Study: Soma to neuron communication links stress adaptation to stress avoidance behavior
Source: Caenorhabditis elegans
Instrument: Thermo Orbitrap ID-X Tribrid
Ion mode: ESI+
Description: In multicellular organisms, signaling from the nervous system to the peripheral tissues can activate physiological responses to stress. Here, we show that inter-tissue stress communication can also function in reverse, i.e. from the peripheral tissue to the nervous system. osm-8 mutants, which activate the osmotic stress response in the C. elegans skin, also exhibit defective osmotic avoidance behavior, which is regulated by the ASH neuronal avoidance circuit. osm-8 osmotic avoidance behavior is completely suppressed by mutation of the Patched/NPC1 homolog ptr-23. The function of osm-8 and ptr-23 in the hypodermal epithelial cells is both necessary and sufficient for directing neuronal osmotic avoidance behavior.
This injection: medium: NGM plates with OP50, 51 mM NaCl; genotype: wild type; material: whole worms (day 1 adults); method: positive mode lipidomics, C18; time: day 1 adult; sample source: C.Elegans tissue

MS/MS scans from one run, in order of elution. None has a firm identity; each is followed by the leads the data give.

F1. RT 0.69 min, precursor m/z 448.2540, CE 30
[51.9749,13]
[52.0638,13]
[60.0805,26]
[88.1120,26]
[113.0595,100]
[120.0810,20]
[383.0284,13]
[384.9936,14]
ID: Tentative composition C21H38NO9+. This ion alone may not settle the call. (p = 0.86) The spectrum may be mixed.
Peak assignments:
- 60.0805: C3H10N+
- 88.1120: C5H14N+
- 113.0595: C6H9O2+
- 120.0810: C8H10N+

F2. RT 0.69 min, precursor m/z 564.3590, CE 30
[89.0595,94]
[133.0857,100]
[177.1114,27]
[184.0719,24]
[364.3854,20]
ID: Tentatively dodecaethylene glycol, OCCOCCOCCOCCOCCOCCOCCOCCOCCOCCOCCOCCO (C24H50O13, [M+NH4]+). Likely class: Organooxygen compounds. (p = 0.60) The spectrum may be mixed.
Ranked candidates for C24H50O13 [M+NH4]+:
- dodecaethylene glycol, OCCOCCOCCOCCOCCOCCOCCOCCOCCOCCOCCOCCO (60%)
- other (40%)
Peak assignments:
- 89.0595: C4H9O2+
- 133.0857: C6H13O3+
- 177.1114: C8H17O4+
- 184.0719: C9H12O4+•

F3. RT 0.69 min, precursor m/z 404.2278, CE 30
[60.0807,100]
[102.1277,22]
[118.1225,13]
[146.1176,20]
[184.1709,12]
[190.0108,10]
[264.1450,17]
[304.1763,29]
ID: Fragments with one fitting formula: 146.1176 C7H16NO2+, 118.1225 C6H16NO+, 102.1277 C6H16N+, 60.0807 C3H10N+. The spectrum may be mixed.

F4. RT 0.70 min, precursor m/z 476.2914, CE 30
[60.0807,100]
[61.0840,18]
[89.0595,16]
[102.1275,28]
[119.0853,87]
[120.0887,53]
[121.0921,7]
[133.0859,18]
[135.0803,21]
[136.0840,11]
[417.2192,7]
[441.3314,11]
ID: Fragments with one fitting formula: 135.0803 C9H11O+, 133.0859 C6H13O3+, 119.0853 C9H11+, 102.1275 C6H16N+, 89.0595 C4H9O2+, 60.0807 C3H10N+. Often a marker: 133.0859 (polyethylene glycol unit), 89.0595 (polyethylene glycol unit); isomers are possible.

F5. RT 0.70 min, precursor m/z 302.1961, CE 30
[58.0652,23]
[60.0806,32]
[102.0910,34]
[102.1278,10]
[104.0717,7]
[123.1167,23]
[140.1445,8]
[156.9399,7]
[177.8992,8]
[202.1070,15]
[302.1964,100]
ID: Tentative composition C15H28NO5+. (p = 0.79).
Ranked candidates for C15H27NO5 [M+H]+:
- (3-carboxy-2-hydroxy-4,5-dioxoundecyl)-trimethylazanium, CCCCCCC(=O)C(=O)C(C(=O)[O-])C(O)C[N+](C)(C)C (10%)
- CC1(C)CC(OC(=O)CCC(=O)O)CC(C)(C)N1CCO (6%)
- CCON1C(C)(C)CC(OC(=O)CCC(=O)O)CC1(C)C (4%)
- other (80%)
Peak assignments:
- 58.0652: C3H8N+
- 60.0806: C3H10N+
- 102.0910: C5H12NO+
- 102.1278: C6H16N+
- 123.1167: C9H15+
- 202.1070: C9H16NO4+
- 302.1964: precursor

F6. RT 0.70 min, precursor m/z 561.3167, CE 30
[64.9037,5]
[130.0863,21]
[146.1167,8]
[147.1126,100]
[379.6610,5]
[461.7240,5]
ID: Fragments with one fitting formula: 147.1126 C6H15N2O2+, 130.0863 C6H12NO2+.

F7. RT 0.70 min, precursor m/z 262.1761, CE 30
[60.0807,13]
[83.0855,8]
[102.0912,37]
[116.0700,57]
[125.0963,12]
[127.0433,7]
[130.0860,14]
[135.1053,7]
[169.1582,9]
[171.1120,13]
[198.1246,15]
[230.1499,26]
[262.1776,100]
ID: Precursor loses CH4O to 230.1499, C3H9NO2 to 171.1120. Tentative formulas, best first: C11H24N3O4+, score 0.72. If C11H24N3O4+: peaks explained: 230.1499 C10H20N3O3+, 171.1120 C8H15N2O2+, 130.0860 C6H12NO2+, 125.0963 C8H13O+, 116.0700 C5H10NO2+, 102.0912 C5H12NO+, 83.0855 C6H11+, 60.0807 C3H10N+.

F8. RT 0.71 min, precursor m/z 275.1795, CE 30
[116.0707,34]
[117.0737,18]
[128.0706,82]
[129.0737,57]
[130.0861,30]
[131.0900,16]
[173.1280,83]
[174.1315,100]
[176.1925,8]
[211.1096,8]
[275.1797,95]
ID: Tentative composition C12H24N3O4+. The selected precursor is its M+1 isotope peak. (p = 0.79)

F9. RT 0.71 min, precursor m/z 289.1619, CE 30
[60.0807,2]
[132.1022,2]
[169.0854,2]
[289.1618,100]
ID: Composition C12H26NaO6+; not identified further. This ion alone may not settle the call.

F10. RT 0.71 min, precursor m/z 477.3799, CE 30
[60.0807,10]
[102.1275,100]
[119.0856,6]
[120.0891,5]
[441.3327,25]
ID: Tentative formulas, best first: C27H49N4O3+, score 0.66. Top candidate: [M+H]+ of C27H48N4O3. If C27H49N4O3+: fragments: 119.0856 C9H11+, 102.1275 C6H16N+, 60.0807 C3H10N+.

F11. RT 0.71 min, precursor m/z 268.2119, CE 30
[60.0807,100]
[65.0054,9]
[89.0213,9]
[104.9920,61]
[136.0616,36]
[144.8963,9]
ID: Composition C12H30NO5+; not identified further. Likely class: Organooxygen compounds. A better scan would help confirm this. (p = 0.98) The spectrum may be mixed.

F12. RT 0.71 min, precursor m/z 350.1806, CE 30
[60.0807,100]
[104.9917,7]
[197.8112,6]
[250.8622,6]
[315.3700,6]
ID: Fragments with one fitting formula: 60.0807 C3H10N+. Tentative formulas, best first: C15H28NO8+, score 0.30.

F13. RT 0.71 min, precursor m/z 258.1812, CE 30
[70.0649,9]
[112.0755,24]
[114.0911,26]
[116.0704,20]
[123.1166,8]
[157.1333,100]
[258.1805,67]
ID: Tentative composition C12H24N3O3+. (p = 0.77).
Peak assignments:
- 70.0649: C4H8N+
- 112.0755: C6H10NO+
- 114.0911: C6H12NO+
- 116.0704: C5H10NO2+
- 123.1166: C9H15+
- 157.1333: C8H17N2O+
- 258.1805: precursor

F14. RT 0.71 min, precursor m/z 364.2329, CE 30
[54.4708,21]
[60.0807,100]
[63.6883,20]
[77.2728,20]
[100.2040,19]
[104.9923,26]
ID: Composition C17H34NO7+; not identified further. This ion alone may not settle the call.

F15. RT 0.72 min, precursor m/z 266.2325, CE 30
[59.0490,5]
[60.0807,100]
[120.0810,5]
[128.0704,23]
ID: Fragments with one fitting formula: 60.0807 C3H10N+, 59.0490 C3H7O+.

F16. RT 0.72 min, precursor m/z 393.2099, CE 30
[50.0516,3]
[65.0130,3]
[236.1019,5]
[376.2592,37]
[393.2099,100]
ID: Tentative composition C16H34NaO9+. This ion alone may not settle the call. The spectrum may be mixed.

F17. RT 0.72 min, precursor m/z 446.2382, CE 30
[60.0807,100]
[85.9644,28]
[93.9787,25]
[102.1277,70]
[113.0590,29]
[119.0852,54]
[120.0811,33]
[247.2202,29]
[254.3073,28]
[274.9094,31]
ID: Fragments with one fitting formula: 119.0852 C9H11+, 102.1277 C6H16N+, 60.0807 C3H10N+. Tentative formulas, best first: C21H36NO9+, score 0.14. The spectrum may be mixed.

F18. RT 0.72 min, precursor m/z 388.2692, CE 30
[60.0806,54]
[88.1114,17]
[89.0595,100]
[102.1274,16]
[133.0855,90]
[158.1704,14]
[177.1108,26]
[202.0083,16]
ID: Tentative composition C20H38NO6+. A better scan would help confirm this. (p = 0.88) The spectrum may be mixed.
Peak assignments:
- 60.0806: C3H10N+
- 88.1114: C5H14N+
- 89.0595: C4H9O2+
- 102.1274: C6H16N+
- 133.0855: C6H13O3+

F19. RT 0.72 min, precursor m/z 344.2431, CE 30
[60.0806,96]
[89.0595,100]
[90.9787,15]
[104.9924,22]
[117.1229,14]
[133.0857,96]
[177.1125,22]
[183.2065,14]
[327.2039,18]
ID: Tentative composition C18H34NO5+. A better scan would help confirm this. (p = 0.89) The spectrum may be mixed.
Peak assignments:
- 60.0806: C3H10N+

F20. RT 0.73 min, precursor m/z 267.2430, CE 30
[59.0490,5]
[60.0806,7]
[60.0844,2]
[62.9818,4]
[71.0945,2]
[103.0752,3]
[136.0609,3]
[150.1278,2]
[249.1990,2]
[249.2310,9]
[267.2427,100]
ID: Precursor loses H2O to 249.2310. Fragments with one fitting formula: 150.1278 C10H16N+, 60.0806 C3H10N+, 59.0490 C3H7O+.

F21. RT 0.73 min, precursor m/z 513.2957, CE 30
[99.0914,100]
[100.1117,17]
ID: Fragments with one fitting formula: 100.1117 C6H14N+, 99.0914 C5H11N2+.

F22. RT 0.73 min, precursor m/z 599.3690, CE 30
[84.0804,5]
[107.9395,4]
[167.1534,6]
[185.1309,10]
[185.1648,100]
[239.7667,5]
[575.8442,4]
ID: Tentative formulas, best first: C34H51N2O7+, score 0.23.
